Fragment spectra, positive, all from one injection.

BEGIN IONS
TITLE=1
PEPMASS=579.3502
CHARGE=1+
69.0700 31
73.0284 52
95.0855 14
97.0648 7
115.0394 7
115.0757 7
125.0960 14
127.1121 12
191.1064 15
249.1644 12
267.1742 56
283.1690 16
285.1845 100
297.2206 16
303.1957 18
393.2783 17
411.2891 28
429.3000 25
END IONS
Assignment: Ion C32H51O9+, likely [M+H]+ of C32H50O9; structure open. Class: Steroids and steroid derivatives. tR 365 s.
Fragment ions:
- 69.0700: C5H9+
- 73.0284: C3H5O2+
- 95.0855: C7H11+
- 97.0648: C6H9O+
- 115.0394: C5H7O3+
- 115.0757: C6H11O2+
- 125.0960: C8H13O+
- 127.1121: C8H15O+
- 191.1064: C12H15O2+
- 249.1644: C19H21+
- 267.1742: C19H23O+
- 283.1690: C19H23O2+
- 285.1845: C19H25O2+
- 297.2206: C21H29O+
- 303.1957: C19H27O3+
- 411.2891: C27H39O3+ (C5H12O6 lost)
- 429.3000: C27H41O4+ (C5H10O5 lost)

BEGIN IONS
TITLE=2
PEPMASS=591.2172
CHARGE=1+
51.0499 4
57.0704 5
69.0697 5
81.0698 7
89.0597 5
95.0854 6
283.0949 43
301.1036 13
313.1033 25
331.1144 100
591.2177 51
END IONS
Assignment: Ion C31H36NaO10+, likely [M+Na]+ of C31H36O10; structure open. tR 388 s.
Fragment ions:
- 57.0704: C4H9+
- 69.0697: C5H9+
- 81.0698: C6H9+
- 89.0597: C4H9O2+
- 95.0854: C7H11+
- 283.0949: C15H16NaO4+
- 301.1036: C15H18NaO5+
- 313.1033: C16H18NaO5+
- 331.1144: C16H20NaO6+
- 591.2177: precursor

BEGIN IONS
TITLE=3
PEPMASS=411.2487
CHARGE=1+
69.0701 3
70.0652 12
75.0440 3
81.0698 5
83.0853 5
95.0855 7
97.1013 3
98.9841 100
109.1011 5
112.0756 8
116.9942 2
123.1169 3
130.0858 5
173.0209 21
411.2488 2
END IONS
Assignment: By mass alone: 112.0756 C6H10NO+, 109.1011 C8H13+, 95.0855 C7H11+, 81.0698 C6H9+, 70.0652 C4H8N+. No confident formula. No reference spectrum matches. tR 389 s.

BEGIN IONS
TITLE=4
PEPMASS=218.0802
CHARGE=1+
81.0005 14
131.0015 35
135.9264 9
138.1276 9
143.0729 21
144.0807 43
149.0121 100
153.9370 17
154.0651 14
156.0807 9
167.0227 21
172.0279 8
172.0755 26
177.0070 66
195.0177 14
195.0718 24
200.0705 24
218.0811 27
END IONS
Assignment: Best ion formula, uncertain: C12H12NO3+. tR 304 s.

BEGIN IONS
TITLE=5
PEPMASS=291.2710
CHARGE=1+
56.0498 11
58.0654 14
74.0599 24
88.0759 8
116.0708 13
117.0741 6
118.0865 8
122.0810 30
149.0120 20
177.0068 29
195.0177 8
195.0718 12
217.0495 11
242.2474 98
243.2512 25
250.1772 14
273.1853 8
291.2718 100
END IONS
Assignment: Ion formula C16H36NO3+; adduct and structure open. What was isolated is the M+1 isotope of that ion. tR 326 s.

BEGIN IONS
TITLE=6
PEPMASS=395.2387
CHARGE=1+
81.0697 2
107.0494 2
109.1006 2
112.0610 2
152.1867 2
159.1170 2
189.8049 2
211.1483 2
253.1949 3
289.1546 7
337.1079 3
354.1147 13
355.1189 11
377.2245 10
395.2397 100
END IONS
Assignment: By mass alone: 159.1170 C12H15+, 109.1006 C8H13+, 107.0494 C7H7O+, 81.0697 C6H9+. No confident formula. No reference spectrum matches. tR 311 s.

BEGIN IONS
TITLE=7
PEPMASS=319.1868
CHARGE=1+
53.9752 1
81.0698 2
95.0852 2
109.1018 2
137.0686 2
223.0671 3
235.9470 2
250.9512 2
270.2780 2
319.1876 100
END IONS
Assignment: Best ion formula, uncertain: C17H28NaO4+. Another ion of the same compound would help confirm this. tR 363 s.

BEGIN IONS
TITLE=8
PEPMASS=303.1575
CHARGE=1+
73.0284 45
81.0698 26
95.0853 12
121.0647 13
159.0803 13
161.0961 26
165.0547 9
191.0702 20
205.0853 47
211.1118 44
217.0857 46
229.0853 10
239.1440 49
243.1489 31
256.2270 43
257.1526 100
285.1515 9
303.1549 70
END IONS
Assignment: Precursor loses CH2O2 to 257.1526. By mass alone: 121.0647 C8H9O+, 95.0853 C7H11+, 81.0698 C6H9+, 73.0284 C3H5O2+. No confident formula. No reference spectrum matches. tR 306 s.

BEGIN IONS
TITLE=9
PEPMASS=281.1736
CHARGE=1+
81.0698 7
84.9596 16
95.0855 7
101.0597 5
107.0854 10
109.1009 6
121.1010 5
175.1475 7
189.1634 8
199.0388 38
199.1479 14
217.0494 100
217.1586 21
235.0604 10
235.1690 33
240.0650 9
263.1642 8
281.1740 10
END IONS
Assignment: Best ion formula, uncertain: C16H25O4+. Another ion of the same compound would help confirm this. Much of the strong signal is not assigned to this ion. tR 310 s.

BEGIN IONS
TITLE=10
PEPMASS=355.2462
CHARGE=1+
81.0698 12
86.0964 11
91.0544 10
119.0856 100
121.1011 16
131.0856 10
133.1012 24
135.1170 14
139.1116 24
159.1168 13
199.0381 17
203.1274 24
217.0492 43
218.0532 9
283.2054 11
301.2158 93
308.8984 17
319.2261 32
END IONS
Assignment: Precursor loses 2 H2O to 319.2261, 3 H2O to 301.2158. By mass alone: 159.1168 C12H15+, 139.1116 C9H15O+, 135.1170 C10H15+, 133.1012 C10H13+, 131.0856 C10H11+, 121.1011 C9H13+, 119.0856 C9H11+, 91.0544 C7H7+, 86.0964 C5H12N+, 81.0698 C6H9+. No confident formula. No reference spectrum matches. tR 310 s.

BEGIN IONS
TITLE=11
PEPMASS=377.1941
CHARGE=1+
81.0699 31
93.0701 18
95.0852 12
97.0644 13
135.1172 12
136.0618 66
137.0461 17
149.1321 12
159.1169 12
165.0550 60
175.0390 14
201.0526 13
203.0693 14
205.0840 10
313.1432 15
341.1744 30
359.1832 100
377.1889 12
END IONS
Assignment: Ion C21H29O6+, likely [M+H]+ of C21H28O6; structure open. tR 300 s.
Fragment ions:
- 81.0699: C6H9+
- 93.0701: C7H9+
- 95.0852: C7H11+
- 97.0644: C6H9O+
- 135.1172: C10H15+
- 149.1321: C11H17+
- 159.1169: C12H15+
- 165.0550: C9H9O3+
- 175.0390: C10H7O3+
- 203.0693: C12H11O3+ (C9H18O3 lost)
- 313.1432: C19H21O4+ (C2H8O2 lost)
- 341.1744: C21H25O4+ (2 H2O lost)

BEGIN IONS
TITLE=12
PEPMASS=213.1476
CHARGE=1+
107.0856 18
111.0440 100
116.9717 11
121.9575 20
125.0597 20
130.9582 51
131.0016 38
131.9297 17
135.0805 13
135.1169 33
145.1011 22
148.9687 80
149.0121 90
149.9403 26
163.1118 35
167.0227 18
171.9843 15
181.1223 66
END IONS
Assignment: Ion C12H21O3+, likely [M+H]+ of C12H20O3; structure open. Much of the strong signal is not assigned to this ion. tR 395 s.

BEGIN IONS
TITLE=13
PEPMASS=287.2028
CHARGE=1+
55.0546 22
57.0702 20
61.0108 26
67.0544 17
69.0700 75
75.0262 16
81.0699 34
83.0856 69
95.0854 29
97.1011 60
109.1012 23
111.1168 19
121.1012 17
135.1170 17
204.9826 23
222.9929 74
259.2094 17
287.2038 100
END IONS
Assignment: Precursor loses CO to 259.2094. By mass alone: 111.1168 C8H15+, 109.1012 C8H13+, 97.1011 C7H13+, 95.0854 C7H11+, 83.0856 C6H11+, 81.0699 C6H9+, 69.0700 C5H9+, 67.0544 C5H7+, 57.0702 C4H9+, 55.0546 C4H7+. No confident formula. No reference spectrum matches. tR 359 s.

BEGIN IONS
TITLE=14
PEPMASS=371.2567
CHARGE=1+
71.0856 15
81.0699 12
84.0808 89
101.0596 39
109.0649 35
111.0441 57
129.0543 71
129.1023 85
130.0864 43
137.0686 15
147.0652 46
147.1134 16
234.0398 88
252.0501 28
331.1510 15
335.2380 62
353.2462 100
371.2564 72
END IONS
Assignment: Precursor loses 2 H2O to 335.2380. By mass alone: 147.0652 C6H11O4+, 130.0864 C6H12NO2+, 129.1023 C6H13N2O+, 129.0543 C6H9O3+, 111.0441 C6H7O2+, 109.0649 C7H9O+, 101.0596 C5H9O2+, 84.0808 C5H10N+, 81.0699 C6H9+, 71.0856 C5H11+. No confident formula. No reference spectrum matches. tR 356 s.

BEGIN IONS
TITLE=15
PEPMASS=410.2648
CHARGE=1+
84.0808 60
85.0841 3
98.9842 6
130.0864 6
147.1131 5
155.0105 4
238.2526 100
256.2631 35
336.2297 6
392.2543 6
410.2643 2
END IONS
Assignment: Probably LPE O-14:1, C19H40NO6P, as [M+H]+. tR 380 s.
Fragment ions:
- 84.0808: C5H10N+
- 98.9842: H4O4P+
- 130.0864: C6H12NO2+
- 155.0105: C3H8O5P+
- 238.2526: C16H32N+ (C3H9O6P lost)
- 256.2631: C16H34NO+ (C3H7O5P lost)
- 336.2297: C16H35NO4P+ (C3H6O2 lost)
- 392.2543: C19H39NO5P+ (H2O lost)
- 410.2643: precursor

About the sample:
Source: Pan troglodytes
MS platform: Q Exactive
Study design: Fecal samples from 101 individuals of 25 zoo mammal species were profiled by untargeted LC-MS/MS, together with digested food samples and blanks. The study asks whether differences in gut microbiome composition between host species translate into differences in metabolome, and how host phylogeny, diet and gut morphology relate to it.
Method: LC-MS/MS, Q Exactive, DDA
Material: feces
Extract: 50% methanol
Title: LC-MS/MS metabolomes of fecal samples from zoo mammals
Tags: Feces
